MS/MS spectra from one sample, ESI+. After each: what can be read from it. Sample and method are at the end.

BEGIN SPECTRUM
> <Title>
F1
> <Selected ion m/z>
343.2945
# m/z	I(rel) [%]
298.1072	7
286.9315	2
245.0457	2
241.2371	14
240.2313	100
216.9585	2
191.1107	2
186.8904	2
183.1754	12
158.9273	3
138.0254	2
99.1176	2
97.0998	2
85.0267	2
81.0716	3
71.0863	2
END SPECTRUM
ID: Ion formula C19H39N2O3+; adduct and structure open. This scan alone may not settle the call. Confidence 0.95. Observed at 5.1 min.

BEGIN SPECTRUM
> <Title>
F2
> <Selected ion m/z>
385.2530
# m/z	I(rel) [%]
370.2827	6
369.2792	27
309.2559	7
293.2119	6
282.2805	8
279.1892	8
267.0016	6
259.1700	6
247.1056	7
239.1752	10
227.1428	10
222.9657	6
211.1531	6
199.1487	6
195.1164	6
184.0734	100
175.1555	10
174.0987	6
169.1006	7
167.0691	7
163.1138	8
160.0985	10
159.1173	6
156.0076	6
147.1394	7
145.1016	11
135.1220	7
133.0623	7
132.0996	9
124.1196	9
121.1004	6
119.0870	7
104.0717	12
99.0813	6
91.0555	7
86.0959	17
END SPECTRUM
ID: Low-mass fragments fit 169.1006 C13H13+, 159.1173 C12H15+, 145.1016 C11H13+, 121.1004 C9H13+, 99.0813 C6H11O+, 86.0959 C5H12N+. Observed at 6.0 min.

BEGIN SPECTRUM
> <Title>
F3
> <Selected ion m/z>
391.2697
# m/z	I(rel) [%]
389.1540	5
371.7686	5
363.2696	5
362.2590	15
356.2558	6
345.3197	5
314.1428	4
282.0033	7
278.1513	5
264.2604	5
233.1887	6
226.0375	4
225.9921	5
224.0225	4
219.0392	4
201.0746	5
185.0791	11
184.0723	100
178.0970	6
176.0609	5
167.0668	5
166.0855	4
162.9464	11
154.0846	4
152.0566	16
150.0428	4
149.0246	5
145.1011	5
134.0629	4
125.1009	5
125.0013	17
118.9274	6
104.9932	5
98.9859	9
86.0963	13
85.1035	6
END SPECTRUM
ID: Low-mass fragments fit 145.1011 C11H13+, 86.0963 C5H12N+. Observed at 6.9 min.

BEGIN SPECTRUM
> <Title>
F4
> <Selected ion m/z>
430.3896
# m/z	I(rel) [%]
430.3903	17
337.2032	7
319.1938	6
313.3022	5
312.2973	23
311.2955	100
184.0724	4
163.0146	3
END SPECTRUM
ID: Candidate ion formulas, none certain: C25H52NO4+ 0.33. Observed at 7.0 min.

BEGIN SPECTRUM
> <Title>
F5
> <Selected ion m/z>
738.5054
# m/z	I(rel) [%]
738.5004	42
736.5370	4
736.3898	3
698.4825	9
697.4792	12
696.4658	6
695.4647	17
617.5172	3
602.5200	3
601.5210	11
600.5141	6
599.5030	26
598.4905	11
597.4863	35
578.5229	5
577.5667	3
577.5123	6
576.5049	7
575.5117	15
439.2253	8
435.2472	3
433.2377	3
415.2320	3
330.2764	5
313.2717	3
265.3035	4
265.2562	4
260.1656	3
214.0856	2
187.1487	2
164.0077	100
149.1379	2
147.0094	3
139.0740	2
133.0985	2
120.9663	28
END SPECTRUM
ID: Mass differences fit C2H8NO4P to 597.4863. C39H74NNaO8P+; most likely C39H74NO8P as [M+Na]+. No structure assigned. Class: Glycerophospholipids. Confidence 0.94. Observed at 10.1 min.

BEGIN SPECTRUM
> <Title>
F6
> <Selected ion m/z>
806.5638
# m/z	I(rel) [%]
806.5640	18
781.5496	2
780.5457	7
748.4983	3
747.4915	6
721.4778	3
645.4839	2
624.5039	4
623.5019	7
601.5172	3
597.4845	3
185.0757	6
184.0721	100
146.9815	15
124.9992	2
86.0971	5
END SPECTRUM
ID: Ion formula C46H81NO8P+; adduct and structure open. This scan alone may not settle the call. Observed at 12.8 min.

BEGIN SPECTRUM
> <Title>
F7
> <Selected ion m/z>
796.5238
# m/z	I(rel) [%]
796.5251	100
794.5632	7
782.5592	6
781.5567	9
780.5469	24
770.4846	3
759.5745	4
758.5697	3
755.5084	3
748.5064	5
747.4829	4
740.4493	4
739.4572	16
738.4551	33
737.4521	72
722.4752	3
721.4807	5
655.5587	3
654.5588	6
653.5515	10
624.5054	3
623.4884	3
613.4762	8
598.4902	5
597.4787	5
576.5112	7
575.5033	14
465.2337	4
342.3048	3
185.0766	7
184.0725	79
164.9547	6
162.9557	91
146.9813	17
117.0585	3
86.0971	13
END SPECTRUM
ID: Mass differences fit C3H9N to 737.4521. Main product ions: 748.5064 C41H76KNO6P+, 737.4521 C39H71KO8P+, 575.5033 C37H67O4+, 162.9557 C2H5KO4P+, 86.0971 C5H12N+. Likely the lipid PC 34:2 (C42H80NO8P, [M+K]+). Confidence 0.89. Observed at 12.8 min.

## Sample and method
Instrument: impact
Run details: medium: Romling artificial sputum medium; run type: medium control; setting: static 24-well plate, 37 C; time: 72 h
Title: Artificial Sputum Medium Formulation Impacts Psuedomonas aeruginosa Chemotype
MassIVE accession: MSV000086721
